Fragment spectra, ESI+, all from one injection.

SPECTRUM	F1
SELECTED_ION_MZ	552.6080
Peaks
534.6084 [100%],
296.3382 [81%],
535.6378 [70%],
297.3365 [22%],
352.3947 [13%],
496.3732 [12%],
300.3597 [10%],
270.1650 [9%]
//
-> Ion formula probably C37H78NO+. This scan alone may not settle the call. RT 89.0 min.

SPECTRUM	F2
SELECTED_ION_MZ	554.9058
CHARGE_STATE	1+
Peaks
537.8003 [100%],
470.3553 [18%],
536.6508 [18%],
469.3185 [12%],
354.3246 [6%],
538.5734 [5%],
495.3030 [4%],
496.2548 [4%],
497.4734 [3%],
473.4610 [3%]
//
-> Reads as inorganic or metal-containing ion. This scan alone may not settle the call. Estimated probability 0.78. RT 89.5 min.

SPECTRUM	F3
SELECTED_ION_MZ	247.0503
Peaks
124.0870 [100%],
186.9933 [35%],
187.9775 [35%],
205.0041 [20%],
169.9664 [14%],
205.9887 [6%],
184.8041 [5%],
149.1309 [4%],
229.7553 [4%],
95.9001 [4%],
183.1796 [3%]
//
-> Precursor loses C3H6 to 205.0041, C3H9N to 187.9775. By mass alone: 124.0870 C6H10N3+. No confident formula. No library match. RT 89.6 min.

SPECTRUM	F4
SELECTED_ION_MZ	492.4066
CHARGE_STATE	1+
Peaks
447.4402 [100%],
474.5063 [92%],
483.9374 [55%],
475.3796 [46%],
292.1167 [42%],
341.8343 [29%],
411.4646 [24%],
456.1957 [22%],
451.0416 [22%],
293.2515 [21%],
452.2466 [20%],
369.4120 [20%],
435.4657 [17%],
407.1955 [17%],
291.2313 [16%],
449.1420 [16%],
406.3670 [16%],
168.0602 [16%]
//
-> Precursor loses NH3 to 475.3796. No confident formula. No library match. RT 89.8 min.

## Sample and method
Sample origin: Homo sapiens
Acquired on: LTQ Orbitrap Velos
Study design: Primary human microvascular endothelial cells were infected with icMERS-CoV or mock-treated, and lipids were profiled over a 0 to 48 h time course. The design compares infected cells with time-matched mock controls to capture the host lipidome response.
This injection: extract: MPLEx chloroform phase (lipids); time: 0 h; method: lipidomics, positive mode, HSS T3 column, LTQ Orbitrap Velos; material: primary human microvascular endothelial cells; treatment: mock infection
Study: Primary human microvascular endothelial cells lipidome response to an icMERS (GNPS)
